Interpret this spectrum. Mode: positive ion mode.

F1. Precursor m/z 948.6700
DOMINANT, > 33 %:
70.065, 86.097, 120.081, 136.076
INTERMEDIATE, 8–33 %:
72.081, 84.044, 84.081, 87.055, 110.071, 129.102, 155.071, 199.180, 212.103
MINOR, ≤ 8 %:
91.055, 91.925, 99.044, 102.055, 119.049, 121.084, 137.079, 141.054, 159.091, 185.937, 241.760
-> Fragments with one fitting formula: 159.091 C10H11N2+, 155.071 C8H11O3+, 136.076 C8H10NO+, 120.081 C8H10N+, 110.071 C5H8N3+, 91.055 C7H7+, 87.055 C3H7N2O+, 86.097 C5H12N+, 84.081 C5H10N+, 84.044 C4H6NO+, 72.081 C4H10N+, 70.065 C4H8N+. Possible markers: 136.076 (tyrosine immonium), 120.081 (phenylalanine immonium), 110.071 (histidine immonium). Retention 5.1 min.

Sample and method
Organism or sample type: Homo sapiens
MS platform: Q Exactive
This injection: material: saliva; extract: 80% methanol; time: 16:00 h
Title: SEED - Saliva Dataset
